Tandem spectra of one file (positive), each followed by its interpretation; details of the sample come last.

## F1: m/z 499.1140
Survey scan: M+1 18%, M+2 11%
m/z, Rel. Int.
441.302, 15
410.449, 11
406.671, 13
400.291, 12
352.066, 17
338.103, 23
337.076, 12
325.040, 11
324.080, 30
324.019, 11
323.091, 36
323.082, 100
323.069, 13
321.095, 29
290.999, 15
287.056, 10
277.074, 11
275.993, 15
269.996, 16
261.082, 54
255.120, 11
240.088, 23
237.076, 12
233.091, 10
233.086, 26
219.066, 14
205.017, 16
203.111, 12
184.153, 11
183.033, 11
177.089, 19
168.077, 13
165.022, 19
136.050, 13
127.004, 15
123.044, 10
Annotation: Neutral losses: C6H8O6 to 323.082. Fragments with one fitting formula: 127.004 C5H3O4+. Retention 218 s. Collision energy 15.

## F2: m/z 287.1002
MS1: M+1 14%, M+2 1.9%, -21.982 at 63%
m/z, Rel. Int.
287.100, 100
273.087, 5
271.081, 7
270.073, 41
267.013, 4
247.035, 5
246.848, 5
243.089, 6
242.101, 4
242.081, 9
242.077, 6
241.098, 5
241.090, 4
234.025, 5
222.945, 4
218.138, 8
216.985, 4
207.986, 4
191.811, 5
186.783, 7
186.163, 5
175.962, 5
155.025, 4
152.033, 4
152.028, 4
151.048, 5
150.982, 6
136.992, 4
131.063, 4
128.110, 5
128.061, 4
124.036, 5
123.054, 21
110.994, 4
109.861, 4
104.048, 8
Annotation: [M+Na]+ of C13H16N2O4; probably Phenylacetylglutamine, NC(=O)CCC(NC(=O)Cc1ccccc1)C(=O)O or a near isomer. (p = 0.79). Retention 133 s. Collision energy 15.
Chance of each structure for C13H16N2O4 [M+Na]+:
- Phenylacetylglutamine, NC(=O)CCC(NC(=O)Cc1ccccc1)C(=O)O, p=0.34
- not listed, p=0.66
Annotated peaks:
- 104.048 = C5H7NNa+
- 123.054 = C4H8N2NaO+
- 124.036 = C4H7NNaO2+
- 151.048 = C5H8N2NaO2+
- 270.073 = C13H13NNaO4+ (loss of NH3)
- 273.087 = C12H14N2NaO4+ (loss of CH2)
- 287.100 = precursor

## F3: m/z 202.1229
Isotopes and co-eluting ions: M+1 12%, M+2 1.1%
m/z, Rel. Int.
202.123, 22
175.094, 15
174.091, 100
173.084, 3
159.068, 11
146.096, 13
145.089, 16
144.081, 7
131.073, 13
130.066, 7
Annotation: [M+H]+ of C13H15NO; best candidate, uncertain: 6-ethoxy-2,4-dimethylquinoline, CCOc1ccc2nc(C)cc(C)c2c1. Likely class: Quinolines and derivatives. (p = 0.67). Retention 179 s. Collision energy 15.
Chance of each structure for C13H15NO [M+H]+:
- 6-ethoxy-2,4-dimethylquinoline, CCOc1ccc2nc(C)cc(C)c2c1, p=0.67
- not listed, p=0.33
Annotated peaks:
- 130.066 = C9H8N+ (loss of C4H8O)
- 144.081 = C10H10N+ (loss of C3H6O)
- 146.096 = C10H12N+ (loss of C3H4O)
- 174.091 = C11H12NO+ (loss of C2H4)
- 202.123 = precursor

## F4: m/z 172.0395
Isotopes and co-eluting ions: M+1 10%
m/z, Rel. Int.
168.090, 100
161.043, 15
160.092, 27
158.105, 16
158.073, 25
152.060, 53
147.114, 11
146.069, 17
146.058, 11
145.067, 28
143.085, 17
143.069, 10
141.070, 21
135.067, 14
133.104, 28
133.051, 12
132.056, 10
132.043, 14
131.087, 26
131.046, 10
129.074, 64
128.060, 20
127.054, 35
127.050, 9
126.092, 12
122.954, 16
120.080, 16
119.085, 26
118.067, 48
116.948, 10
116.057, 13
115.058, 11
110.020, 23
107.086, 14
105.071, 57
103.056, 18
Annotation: Ion formula probably C10H6NO2+. This ion alone may not settle the call. Much of the strong signal is not assigned to this ion. Retention 123 s. Collision energy 15.

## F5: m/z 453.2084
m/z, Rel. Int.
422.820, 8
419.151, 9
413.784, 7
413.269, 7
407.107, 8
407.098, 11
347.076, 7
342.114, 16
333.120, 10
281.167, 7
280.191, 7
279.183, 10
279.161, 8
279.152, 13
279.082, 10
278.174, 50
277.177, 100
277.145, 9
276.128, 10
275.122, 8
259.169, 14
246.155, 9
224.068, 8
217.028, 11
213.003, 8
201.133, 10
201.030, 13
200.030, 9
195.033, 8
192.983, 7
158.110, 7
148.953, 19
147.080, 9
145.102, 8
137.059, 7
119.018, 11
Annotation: Neutral losses: C6H8O6 to 277.177. Fragments with one fitting formula: 145.102 C11H13+. Retention 263 s. Collision energy 15.

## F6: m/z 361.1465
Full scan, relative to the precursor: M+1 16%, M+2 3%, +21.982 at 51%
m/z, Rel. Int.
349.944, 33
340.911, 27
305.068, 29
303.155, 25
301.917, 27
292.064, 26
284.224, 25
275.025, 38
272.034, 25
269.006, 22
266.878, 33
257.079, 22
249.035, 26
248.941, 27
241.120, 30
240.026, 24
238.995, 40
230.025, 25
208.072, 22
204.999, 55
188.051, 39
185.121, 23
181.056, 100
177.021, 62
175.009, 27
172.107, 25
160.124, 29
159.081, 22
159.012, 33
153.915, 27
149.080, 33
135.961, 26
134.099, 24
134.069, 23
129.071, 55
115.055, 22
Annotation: Fragments with one fitting formula: 129.071 C10H9+, 115.055 C9H7+. Retention 177 s. Collision energy 15.

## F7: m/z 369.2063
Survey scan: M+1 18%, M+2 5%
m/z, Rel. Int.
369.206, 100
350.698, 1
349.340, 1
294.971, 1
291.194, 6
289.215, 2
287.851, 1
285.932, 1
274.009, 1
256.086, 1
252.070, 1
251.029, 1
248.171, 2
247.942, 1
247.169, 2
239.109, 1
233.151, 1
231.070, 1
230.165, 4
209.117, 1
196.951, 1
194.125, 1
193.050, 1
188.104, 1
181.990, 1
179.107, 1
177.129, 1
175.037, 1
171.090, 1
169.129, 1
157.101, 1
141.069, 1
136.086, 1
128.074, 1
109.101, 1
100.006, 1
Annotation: Fragments with one fitting formula: 157.101 C12H13+, 109.101 C8H13+. Retention 179 s. Collision energy 15.

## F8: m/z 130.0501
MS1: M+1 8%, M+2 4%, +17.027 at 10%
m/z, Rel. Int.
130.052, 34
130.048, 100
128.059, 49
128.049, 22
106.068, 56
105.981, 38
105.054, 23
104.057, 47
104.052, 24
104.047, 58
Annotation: Ion formula probably C5H8NO3+. Retention 134 s. Collision energy 15.

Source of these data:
Mass spectrometer: Waters SYNAPT G2-S
